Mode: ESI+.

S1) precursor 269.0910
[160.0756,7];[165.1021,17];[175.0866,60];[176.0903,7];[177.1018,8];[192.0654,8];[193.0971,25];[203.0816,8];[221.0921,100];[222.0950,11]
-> Tentative formulas, best first: C15H13N2O3+ (84% of fragment height). Under C15H13N2O3+: assigned ions: 203.0816 C11H11N2O2+, 192.0654 C10H10NO3+, 160.0756 C10H10NO+. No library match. Observed at 253 s.

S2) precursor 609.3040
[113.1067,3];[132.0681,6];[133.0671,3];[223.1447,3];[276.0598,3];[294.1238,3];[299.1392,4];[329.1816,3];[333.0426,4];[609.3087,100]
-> Ion formula probably C26H50NaO14+. Another ion of the same compound would help confirm this. Observed at 297 s.

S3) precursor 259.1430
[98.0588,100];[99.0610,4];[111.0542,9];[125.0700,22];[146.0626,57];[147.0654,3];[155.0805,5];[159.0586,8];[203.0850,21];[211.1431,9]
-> Tentative formulas, best first: C12H23N2O2S+ (85% of fragment height). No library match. Observed at 281 s.

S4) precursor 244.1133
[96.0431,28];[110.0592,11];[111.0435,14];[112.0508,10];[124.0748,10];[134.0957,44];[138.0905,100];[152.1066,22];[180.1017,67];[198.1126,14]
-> C11H18NO5+; most likely C11H17NO5 as [M+H]+. No structure assigned. This scan alone may not settle the call. Observed at 271 s.
Peak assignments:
96.0431 = C5H6NO+
110.0592 = C6H8NO+
111.0435 = C6H7O2+
124.0748 = C7H10NO+
134.0957 = C9H12N+
138.0905 = C8H12NO+
152.1066 = C9H14NO+
180.1017 = C10H14NO2+
198.1126 = C10H16NO3+

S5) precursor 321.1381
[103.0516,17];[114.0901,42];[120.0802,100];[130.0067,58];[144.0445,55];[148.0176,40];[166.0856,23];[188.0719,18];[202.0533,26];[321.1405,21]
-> No confident formula. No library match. Observed at 272 s.

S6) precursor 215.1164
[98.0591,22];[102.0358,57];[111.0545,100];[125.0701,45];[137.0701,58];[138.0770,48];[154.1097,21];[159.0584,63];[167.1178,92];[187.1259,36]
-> Neutral losses: C6H6 to 137.0701. No confident formula. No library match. Observed at 262 s.

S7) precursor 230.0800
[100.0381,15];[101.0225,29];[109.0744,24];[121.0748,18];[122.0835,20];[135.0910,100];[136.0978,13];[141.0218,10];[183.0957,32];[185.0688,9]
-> Ion formula probably C13H12NO3+. This scan alone may not settle the call. Some main peaks are unassigned, so the spectrum may be mixed. Observed at 256 s.

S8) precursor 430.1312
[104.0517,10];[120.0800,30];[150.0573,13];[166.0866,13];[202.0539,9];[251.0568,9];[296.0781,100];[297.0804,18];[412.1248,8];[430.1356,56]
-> Likely O=c1[nH]c(=O)c2nc(-c3c[nH]c4ccccc34)c(=O)n(CC(O)C(O)C(O)CO)c2[nH]1 (C19H19N5O7, [M+H]+). Observed at 271 s.
Possible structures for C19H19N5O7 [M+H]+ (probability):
72% O=c1[nH]c(=O)c2nc(-c3c[nH]c4ccccc34)c(=O)n(CC(O)C(O)C(O)CO)c2[nH]1
28% not listed
Peak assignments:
120.0800 = C8H10N+
166.0866 = C9H12NO2+
412.1248 = C19H18N5O6+
430.1356 = C19H20N5O7+ precursor

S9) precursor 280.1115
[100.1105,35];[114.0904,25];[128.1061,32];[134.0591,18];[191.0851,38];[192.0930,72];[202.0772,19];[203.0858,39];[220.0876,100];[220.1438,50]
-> Ion formula probably C12H19NNaO5+. Another ion of the same compound would help confirm this. Some main peaks are unassigned, so the spectrum may be mixed. Observed at 291 s.

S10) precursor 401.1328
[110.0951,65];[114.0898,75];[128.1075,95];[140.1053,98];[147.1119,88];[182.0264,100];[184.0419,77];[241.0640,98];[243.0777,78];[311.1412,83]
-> No confident formula. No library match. Observed at 240 s.

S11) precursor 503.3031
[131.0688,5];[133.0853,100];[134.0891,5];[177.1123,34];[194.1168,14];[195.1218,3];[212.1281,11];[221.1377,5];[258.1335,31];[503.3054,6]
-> Likely undecaethylene glycol, OCCOCCOCCOCCOCCOCCOCCOCCOCCOCCOCCO (C22H46O12, [M+H]+). Observed at 287 s.
Possible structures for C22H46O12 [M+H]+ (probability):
82% undecaethylene glycol, OCCOCCOCCOCCOCCOCCOCCOCCOCCOCCOCCO
18% not listed
Peak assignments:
131.0688 = C6H11O3+
133.0853 = C6H13O3+ (*CCOCCOCCO)
177.1123 = C8H17O4+ (*CCOCCOCCOCCO)
221.1377 = C10H21O5+ (*CCOCCOCCOCCOCCO)
503.3054 = C22H47O12+ precursor

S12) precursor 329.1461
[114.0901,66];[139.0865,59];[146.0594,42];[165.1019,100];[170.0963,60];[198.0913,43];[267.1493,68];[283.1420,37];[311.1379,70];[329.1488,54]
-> C18H21N2O4+; most likely C18H20N2O4 as [M+H]+. No structure assigned. Observed at 298 s.
Peak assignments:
114.0901 = C6H12NO+
139.0865 = C7H11N2O+
146.0594 = C9H8NO+
165.1019 = C9H13N2O+
170.0963 = C12H12N+
198.0913 = C13H12NO+
267.1493 = C17H19N2O+
283.1420 = C17H19N2O2+
311.1379 = C18H19N2O3+
329.1488 = C18H21N2O4+ precursor

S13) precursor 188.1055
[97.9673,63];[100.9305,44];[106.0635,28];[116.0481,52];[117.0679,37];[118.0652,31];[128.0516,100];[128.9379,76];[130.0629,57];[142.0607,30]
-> Ion formula probably C12H14NO+. Some main peaks are unassigned, so the spectrum may be mixed. Observed at 296 s.

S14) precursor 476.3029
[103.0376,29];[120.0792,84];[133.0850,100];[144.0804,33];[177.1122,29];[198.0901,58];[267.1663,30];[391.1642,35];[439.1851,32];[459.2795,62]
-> Ion formula probably C20H46NO11+. Observed at 280 s.
Peak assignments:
103.0376 = C4H7O3+
133.0850 = C6H13O3+
177.1122 = C8H17O4+
198.0901 = C13H12NO+
459.2795 = C20H43O11+

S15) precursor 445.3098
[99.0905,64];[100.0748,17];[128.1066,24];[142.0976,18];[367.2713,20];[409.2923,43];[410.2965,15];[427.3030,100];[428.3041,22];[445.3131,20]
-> Ion formula probably C20H41N6O5+. Another ion of the same compound would help confirm this. Observed at 296 s.
Peak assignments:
99.0905 = C5H11N2+
100.0748 = C5H10NO+
128.1066 = C7H14NO+
142.0976 = C6H12N3O+
367.2713 = C19H35N4O3+
409.2923 = C20H37N6O3+
427.3030 = C20H39N6O4+
445.3131 = C20H41N6O5+ precursor

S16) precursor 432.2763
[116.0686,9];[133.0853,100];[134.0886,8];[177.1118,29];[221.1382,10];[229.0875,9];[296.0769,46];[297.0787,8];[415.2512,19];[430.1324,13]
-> [M+NH4]+ of C18H38O10; a weak lead is Nonaethylene glycol, OCCOCCOCCOCCOCCOCCOCCOCCOCCO or something close to it. This scan alone may not settle the call. Observed at 265 s.
Possible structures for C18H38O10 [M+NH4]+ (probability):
35% Nonaethylene glycol, OCCOCCOCCOCCOCCOCCOCCOCCOCCO
65% not listed
Peak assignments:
133.0853 = C6H13O3+
177.1118 = C8H17O4+
221.1382 = C10H21O5+
415.2512 = C18H39O10+

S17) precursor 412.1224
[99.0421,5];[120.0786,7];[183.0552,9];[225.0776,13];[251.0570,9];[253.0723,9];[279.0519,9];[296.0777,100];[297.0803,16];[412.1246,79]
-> No confident formula. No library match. Observed at 245 s.

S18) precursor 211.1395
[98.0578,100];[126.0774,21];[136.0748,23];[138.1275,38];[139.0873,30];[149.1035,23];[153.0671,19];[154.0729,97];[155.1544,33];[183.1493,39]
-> Ion formula probably C6H19N4O4+. May be an in-source fragment. Some main peaks are unassigned, so the spectrum may be mixed. Observed at 250 s.

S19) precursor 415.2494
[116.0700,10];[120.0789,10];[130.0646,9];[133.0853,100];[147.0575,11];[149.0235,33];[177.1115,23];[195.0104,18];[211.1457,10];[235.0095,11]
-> Small ions: 116.0700 C5H10NO2+. No confident formula. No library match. Observed at 264 s.

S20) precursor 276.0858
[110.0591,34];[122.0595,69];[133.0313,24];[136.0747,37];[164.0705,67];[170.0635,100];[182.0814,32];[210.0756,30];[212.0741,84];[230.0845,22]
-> Tentative formulas, best first: C11H18NO5S+ (93% of fragment height). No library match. Observed at 252 s.

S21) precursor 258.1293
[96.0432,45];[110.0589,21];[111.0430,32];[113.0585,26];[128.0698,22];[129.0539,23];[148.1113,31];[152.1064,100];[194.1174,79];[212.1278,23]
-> C12H20NO5+; most likely C12H19NO5 as [M+H]+. No structure assigned. Observed at 289 s.
Peak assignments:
96.0432 = C5H6NO+
110.0589 = C6H8NO+
111.0430 = C6H7O2+
113.0585 = C6H9O2+
128.0698 = C6H10NO2+
129.0539 = C6H9O3+
148.1113 = C10H14N+
152.1064 = C9H14NO+
194.1174 = C11H16NO2+
212.1278 = C11H18NO3+

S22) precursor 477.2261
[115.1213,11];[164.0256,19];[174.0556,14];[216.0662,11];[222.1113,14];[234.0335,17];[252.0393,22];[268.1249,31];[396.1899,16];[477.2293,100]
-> Small ions: 115.1213 C6H15N2+. No confident formula. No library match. Observed at 266 s.

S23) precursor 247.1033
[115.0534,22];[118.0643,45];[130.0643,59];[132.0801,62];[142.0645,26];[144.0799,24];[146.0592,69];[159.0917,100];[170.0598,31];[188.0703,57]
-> [M+H]+ of C13H14N2O3; a weak lead is N-Acetyltryptophan, CC(=O)NC(Cc1c[nH]c2ccccc12)C(=O)O or something close to it. Observed at 293 s.
Peak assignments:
115.0534 = C9H7+
118.0643 = C8H8N+
130.0643 = C9H8N+
132.0801 = C9H10N+
142.0645 = C10H8N+
144.0799 = C10H10N+
146.0592 = C9H8NO+
159.0917 = C10H11N2+
170.0598 = C11H8NO+
188.0703 = C11H10NO2+

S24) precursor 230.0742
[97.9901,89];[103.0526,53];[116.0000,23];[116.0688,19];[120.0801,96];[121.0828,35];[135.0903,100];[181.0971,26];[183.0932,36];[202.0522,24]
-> Small ions: 116.0688 C5H10NO2+. No confident formula. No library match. Observed at 270 s.

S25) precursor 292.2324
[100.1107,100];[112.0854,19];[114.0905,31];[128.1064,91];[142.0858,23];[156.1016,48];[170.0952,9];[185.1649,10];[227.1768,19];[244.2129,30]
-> Small ions: 100.1107 C6H14N+. No confident formula. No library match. Observed at 291 s.

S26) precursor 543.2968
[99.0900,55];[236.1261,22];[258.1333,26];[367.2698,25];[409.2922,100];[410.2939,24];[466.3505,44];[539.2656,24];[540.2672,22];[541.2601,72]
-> Ion formula probably C24H47O13+. This scan alone may not settle the call. Some main peaks are unassigned, so the spectrum may be mixed. Observed at 288 s.

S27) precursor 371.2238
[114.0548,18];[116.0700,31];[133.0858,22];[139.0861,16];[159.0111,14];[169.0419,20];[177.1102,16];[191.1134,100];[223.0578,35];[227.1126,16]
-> Small ions: 116.0700 C5H10NO2+, 114.0548 C5H8NO2+. No confident formula. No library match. Observed at 254 s.

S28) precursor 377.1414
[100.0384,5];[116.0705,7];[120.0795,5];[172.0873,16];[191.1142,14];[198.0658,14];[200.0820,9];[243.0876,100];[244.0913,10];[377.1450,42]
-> [M+H]+ of C17H20N4O6; best candidate, uncertain: Riboflavin, Cc1cc2nc3c(=O)[nH]c(=O)nc-3n(CC(O)C(O)C(O)CO)c2cc1C. Observed at 248 s.
Possible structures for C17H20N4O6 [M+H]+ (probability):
61% Riboflavin, Cc1cc2nc3c(=O)[nH]c(=O)nc-3n(CC(O)C(O)C(O)CO)c2cc1C
14% Cc1cc2nc(-c3nnco3)c(=O)n(CC(O)C(O)C(O)CO)c2cc1C
7% Cc1cc2nc3[nH]c(=O)n(CC(O)C(O)C(O)CO)c(=O)c3nc2cc1C
6% Cc1cccc2c1nc1c(=O)n(C)c(=O)nc-1n2CC(O)C(O)C(O)CO
12% not listed
Peak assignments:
100.0384 = C4H6NO2+
116.0705 = C5H10NO2+
120.0795 = C8H10N+
198.0658 = C11H8N3O+
377.1450 = C17H21N4O6+ precursor

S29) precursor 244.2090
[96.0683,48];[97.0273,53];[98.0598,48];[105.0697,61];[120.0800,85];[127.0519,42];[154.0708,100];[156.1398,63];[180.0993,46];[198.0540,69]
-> No confident formula. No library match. Observed at 282 s.

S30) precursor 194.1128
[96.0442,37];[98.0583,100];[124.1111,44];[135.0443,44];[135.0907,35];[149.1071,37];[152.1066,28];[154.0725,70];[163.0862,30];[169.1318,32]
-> No confident formula. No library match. Observed at 292 s.

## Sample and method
Sample origin: Photorhabdus or Xenorhabdus
MS platform: impact
Preparation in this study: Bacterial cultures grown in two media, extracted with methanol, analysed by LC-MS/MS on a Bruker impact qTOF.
Material: bacterial culture extract
Extract: methanol
Method: Bruker impact qTOF LC-MS/MS
Data set: PhotoXeno Thai screen
